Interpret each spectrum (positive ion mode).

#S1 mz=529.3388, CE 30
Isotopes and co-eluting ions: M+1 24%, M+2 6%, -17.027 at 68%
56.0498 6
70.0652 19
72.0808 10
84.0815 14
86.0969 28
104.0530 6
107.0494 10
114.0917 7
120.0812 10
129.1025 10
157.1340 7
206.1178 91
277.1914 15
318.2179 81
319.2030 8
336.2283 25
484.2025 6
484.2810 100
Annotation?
Mass differences fit C2H7N to 484.2810. Low-mass fragments fit 157.1340 C8H17N2O+, 129.1025 C6H13N2O+, 120.0812 C8H10N+, 114.0917 C6H12NO+, 107.0494 C7H7O+, 86.0969 C5H12N+, 72.0808 C4H10N+, 70.0652 C4H8N+, 56.0498 C3H6N+. Ranked ion formulas (unconfirmed): C29H45N4O5+ 0.31. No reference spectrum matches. Retention time: 9.9 min.

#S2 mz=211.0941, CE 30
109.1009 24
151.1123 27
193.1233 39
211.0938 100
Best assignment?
Ion formula probably C9H16NaO4+. The spectrum may be mixed. Retention time: 10.1 min.

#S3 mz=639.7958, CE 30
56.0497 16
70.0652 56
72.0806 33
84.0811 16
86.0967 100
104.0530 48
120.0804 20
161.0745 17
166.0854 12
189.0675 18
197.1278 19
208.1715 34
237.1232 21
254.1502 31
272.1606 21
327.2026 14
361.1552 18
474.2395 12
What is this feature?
Low-mass fragments fit 86.0967 C5H12N+, 84.0811 C5H10N+, 72.0806 C4H10N+, 70.0652 C4H8N+, 56.0497 C3H6N+. Formula: undetermined. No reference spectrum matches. The spectrum may be mixed. Retention time: 10.0 min.

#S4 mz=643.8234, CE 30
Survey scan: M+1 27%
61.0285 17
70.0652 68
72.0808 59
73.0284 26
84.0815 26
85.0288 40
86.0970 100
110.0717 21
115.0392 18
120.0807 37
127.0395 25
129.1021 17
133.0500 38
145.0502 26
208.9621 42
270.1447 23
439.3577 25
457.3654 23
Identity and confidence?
Low-mass fragments fit 145.0502 C6H9O4+, 133.0500 C5H9O4+, 129.1021 C6H13N2O+, 127.0395 C6H7O3+, 120.0807 C8H10N+, 115.0392 C5H7O3+, 110.0717 C5H8N3+, 86.0970 C5H12N+, 85.0288 C4H5O2+, 73.0284 C3H5O2+, 72.0808 C4H10N+, 70.0652 C4H8N+, 61.0285 C2H5O2+. Formula: undetermined. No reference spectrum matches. Retention time: 10.1 min.

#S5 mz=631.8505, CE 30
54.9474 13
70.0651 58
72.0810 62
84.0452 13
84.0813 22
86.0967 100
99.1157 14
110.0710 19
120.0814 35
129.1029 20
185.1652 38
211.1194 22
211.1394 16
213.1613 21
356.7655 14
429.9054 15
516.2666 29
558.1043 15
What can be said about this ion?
Low-mass fragments fit 120.0814 C8H10N+, 110.0710 C5H8N3+, 86.0967 C5H12N+, 84.0813 C5H10N+, 72.0810 C4H10N+, 70.0651 C4H8N+. Formula: undetermined. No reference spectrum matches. The spectrum may be mixed. Retention time: 10.0 min.

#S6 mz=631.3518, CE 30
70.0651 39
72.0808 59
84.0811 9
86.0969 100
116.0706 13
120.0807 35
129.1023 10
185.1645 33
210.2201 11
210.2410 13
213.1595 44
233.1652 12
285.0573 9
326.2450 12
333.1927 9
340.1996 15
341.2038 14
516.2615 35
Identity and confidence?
Low-mass fragments fit 129.1023 C6H13N2O+, 120.0807 C8H10N+, 116.0706 C5H10NO2+, 86.0969 C5H12N+, 84.0811 C5H10N+, 72.0808 C4H10N+, 70.0651 C4H8N+. Formula: undetermined. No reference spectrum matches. The spectrum may be mixed. Retention time: 10.0 min.

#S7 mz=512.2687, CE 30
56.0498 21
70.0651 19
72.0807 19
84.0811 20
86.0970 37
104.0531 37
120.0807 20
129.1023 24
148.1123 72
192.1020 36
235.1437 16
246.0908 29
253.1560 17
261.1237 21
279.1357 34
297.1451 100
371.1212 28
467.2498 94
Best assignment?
Ion formula probably C26H42NO7S+. The call may need more than this one scan. The spectrum may be mixed. Retention time: 9.9 min.

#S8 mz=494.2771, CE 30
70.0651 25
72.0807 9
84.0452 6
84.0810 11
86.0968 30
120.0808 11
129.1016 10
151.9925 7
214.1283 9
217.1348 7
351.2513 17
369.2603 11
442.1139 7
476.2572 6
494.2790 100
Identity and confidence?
Low-mass fragments fit 120.0808 C8H10N+, 86.0968 C5H12N+, 84.0810 C5H10N+, 72.0807 C4H10N+, 70.0651 C4H8N+. Formula: undetermined. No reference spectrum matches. Retention time: 10.1 min.

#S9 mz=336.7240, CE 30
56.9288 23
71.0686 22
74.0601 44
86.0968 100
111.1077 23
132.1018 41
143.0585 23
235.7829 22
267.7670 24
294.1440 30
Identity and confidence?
Low-mass fragments fit 132.1018 C6H14NO2+, 86.0968 C5H12N+, 74.0601 C3H8NO+. Formula: undetermined. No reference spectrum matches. Retention time: 10.1 min.

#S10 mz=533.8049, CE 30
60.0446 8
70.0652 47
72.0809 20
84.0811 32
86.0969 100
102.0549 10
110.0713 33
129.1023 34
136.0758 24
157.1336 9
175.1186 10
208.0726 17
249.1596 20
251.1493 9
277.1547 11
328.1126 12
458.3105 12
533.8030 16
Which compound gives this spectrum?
Low-mass fragments fit 157.1336 C8H17N2O+, 136.0758 C8H10NO+, 129.1023 C6H13N2O+, 110.0713 C5H8N3+, 102.0549 C4H8NO2+, 86.0969 C5H12N+, 84.0811 C5H10N+, 72.0809 C4H10N+, 70.0652 C4H8N+, 60.0446 C2H6NO+. Formula: undetermined. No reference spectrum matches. The spectrum may be mixed. Retention time: 10.0 min.

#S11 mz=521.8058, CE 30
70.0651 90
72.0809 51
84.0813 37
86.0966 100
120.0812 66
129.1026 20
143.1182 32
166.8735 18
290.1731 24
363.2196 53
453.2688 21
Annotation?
Low-mass fragments fit 143.1182 C7H15N2O+, 129.1026 C6H13N2O+, 120.0812 C8H10N+, 86.0966 C5H12N+, 84.0813 C5H10N+, 72.0809 C4H10N+, 70.0651 C4H8N+. Formula: undetermined. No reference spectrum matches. Retention time: 10.0 min.

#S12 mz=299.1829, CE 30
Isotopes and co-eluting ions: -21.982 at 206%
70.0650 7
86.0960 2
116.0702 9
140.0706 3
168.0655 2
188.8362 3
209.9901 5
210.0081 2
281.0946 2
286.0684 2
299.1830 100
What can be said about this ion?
Low-mass fragments fit 86.0960 C5H12N+, 70.0650 C4H8N+. Formula: undetermined. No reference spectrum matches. Retention time: 10.1 min.

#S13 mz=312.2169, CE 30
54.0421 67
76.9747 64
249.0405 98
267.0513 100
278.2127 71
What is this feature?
Ion formula probably C17H30NO4+. Some main peaks are unassigned, so the spectrum may be mixed. Retention time: 10.1 min.

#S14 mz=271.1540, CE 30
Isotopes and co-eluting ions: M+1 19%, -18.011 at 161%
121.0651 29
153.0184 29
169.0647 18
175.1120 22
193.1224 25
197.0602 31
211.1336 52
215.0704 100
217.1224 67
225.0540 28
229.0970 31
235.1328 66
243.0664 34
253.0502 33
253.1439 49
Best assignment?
Ion formula probably C14H23O5+. Confidence 0.66. Retention time: 10.0 min.
Annotated peaks: 121.0651: C8H9O+; 169.0647: C12H9O+; 175.1120: C12H15O+ loss of C2H8O4; 193.1224: C12H17O2+ loss of C2H6O3; 211.1336: C12H19O3+ loss of C2H4O2; 217.1224: C14H17O2+ loss of 3 H2O; 235.1328: C14H19O3+ loss of 2 H2O; 253.1439: C14H21O4+ loss of H2O

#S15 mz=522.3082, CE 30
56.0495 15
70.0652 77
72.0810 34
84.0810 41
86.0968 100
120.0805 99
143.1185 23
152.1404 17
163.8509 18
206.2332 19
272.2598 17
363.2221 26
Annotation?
Low-mass fragments fit 143.1185 C7H15N2O+, 120.0805 C8H10N+, 86.0968 C5H12N+, 84.0810 C5H10N+, 72.0810 C4H10N+, 70.0652 C4H8N+, 56.0495 C3H6N+. Ranked ion formulas (unconfirmed): C20H50N3O8P2+ 0.24; C29H40N5O4+ 0.18. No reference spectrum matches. The spectrum may be mixed. Retention time: 10.0 min.

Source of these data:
MS platform: Thermo Q Exactive Orbitrap
Study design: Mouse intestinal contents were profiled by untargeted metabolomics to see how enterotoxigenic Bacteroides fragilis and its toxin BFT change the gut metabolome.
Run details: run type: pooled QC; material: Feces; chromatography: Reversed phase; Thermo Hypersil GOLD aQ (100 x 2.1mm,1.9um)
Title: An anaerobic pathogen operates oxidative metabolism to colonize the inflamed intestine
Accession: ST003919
